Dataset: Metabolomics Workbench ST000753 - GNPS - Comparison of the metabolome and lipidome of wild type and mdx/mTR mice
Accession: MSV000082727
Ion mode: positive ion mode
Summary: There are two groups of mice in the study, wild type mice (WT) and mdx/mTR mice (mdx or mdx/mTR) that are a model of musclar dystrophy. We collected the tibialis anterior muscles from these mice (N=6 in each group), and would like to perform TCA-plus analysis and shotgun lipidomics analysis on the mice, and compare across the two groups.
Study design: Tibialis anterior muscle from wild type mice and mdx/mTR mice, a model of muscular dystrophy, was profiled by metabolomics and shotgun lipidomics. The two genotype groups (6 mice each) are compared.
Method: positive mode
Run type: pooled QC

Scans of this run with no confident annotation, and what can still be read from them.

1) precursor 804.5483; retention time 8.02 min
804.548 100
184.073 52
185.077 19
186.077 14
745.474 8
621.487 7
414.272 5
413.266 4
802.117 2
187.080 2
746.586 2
Best ion formula, uncertain: C44H80NNaO8P+. Likely class: Glycerophospholipids.
Fragment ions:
- 414.272 C20H42NNaO4P+
- 745.474 C41H71NaO8P+ (C3H9N lost)
- 804.548 C44H80NNaO8P+ (precursor)

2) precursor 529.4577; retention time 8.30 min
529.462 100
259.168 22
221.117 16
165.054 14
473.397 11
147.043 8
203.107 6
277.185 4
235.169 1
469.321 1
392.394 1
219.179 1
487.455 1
[M+H]+ of C35H60O3; a weak lead is CCCCCCCCCCCCCCCCCCOC(=O)C=Cc1cc(C(C)(C)C)c(O)c(C(C)(C)C)c1 or something close to it.
Fragment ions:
- 147.043 C9H7O2+
- 165.054 C9H9O3+
- 203.107 C13H15O2+
- 221.117 C13H17O3+
- 259.168 C17H23O2+
- 473.397 C31H53O3+ (C4H8 lost)
- 529.462 C35H61O3+ (precursor)
Ranked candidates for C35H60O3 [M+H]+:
- CCCCCCCCCCCCCCCCCCOC(=O)C=Cc1cc(C(C)(C)C)c(O)c(C(C)(C)C)c1 (0.67)
- other (0.33)

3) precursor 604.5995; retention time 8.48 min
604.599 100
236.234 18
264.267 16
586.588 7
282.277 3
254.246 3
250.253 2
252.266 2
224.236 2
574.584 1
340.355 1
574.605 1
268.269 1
The ion is C40H78NO2+. Likely class: Sphingolipids.
Fragment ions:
- 224.236 C15H30N+
- 250.253 C17H32N+
- 254.246 C16H32NO+
- 264.267 C18H34N+
- 586.588 C40H76NO+ (H2O lost)
- 604.599 C40H78NO2+ (precursor)

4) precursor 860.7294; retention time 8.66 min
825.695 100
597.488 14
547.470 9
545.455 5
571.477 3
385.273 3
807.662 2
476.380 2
C53H98NO7+; most likely C53H94O7 as [M+NH4]+. No structure assigned. Likely class: Glycerolipids.
Fragment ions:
- 545.455 C35H61O4+
- 547.470 C35H63O4+
- 825.695 C53H93O6+ (H2O + NH3 lost)

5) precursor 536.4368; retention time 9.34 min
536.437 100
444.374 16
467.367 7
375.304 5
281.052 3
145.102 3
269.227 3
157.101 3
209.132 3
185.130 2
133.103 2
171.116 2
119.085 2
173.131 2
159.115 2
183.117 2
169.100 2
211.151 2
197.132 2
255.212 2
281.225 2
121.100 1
Low-mass fragments fit 157.101 C12H13+, 145.102 C11H13+, 121.100 C9H13+.

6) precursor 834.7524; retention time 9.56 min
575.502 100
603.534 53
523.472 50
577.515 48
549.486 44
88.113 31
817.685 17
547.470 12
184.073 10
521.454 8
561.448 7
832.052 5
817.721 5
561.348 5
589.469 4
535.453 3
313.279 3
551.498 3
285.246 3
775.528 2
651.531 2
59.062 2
Best ion formula, uncertain: C52H100NO6+.
Fragment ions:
- 521.454 C33H61O4+
- 523.472 C33H63O4+
- 547.470 C35H63O4+
- 549.486 C35H65O4+
- 575.502 C37H67O4+
- 577.515 C37H69O4+
- 603.534 C39H71O4+

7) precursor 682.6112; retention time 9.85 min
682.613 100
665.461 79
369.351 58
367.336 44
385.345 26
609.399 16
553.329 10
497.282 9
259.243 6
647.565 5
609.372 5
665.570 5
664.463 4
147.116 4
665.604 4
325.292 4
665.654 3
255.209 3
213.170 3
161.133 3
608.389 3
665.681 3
Best ion formula, uncertain: C45H80NO3+. Likely class: Steroids and steroid derivatives.
Fragment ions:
- 147.116 C11H15+
- 259.243 C19H31+
- 367.336 C27H43+
- 369.351 C27H45+
- 385.345 C27H45O+
- 682.613 C45H80NO3+ (precursor)

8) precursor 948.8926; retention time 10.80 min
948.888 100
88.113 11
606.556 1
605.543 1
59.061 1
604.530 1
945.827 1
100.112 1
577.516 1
Low-mass fragments fit 100.112 C6H14N+, 88.113 C5H14N+, 59.061 C2H7N2+.

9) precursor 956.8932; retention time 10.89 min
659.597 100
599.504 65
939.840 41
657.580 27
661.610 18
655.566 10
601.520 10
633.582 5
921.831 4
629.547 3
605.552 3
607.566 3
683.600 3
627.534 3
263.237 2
Best ion formula, uncertain: C62H118NO5+.
Fragment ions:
- 601.520 C39H69O4+
- 633.582 C41H77O4+
- 657.580 C43H77O4+
- 659.597 C43H79O4+
- 661.610 C43H81O4+

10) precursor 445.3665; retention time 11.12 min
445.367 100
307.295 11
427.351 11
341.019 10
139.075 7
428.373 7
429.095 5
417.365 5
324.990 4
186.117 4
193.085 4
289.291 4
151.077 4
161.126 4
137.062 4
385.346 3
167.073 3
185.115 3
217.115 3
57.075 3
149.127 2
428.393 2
Best ion formula, uncertain: C29H49O3+.

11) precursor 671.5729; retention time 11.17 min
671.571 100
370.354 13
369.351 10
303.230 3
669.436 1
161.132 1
Best ion formula, uncertain: C45H76NaO2+.

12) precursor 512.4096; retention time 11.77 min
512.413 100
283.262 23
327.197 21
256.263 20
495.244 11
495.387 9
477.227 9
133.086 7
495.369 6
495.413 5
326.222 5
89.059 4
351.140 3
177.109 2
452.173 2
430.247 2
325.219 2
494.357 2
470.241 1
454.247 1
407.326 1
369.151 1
Best ion formula, uncertain: C33H54NO3+.
Fragment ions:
- 256.263 C16H34NO+
- 283.262 C18H35O2+
- 327.197 C21H27O3+ (C12H27N lost)
- 512.413 C33H54NO3+ (precursor)

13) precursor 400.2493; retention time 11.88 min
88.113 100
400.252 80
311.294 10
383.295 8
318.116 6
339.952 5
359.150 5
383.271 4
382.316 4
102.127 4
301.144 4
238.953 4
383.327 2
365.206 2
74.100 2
Low-mass fragments fit 88.113 C5H14N+. Formula candidates: C24H34NO4+ (32% of fragment height).

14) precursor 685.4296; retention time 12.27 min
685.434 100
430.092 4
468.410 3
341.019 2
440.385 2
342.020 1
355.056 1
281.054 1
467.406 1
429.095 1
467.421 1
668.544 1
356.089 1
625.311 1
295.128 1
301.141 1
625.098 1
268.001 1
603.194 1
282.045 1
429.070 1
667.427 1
Best ion formula, uncertain: C42H63NaO4P+. Another ion of the same compound would help confirm this.

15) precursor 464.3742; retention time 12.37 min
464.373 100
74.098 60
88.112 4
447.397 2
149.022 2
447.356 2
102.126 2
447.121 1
Best ion formula, uncertain: C28H50NO4+. This scan alone may not settle the call.
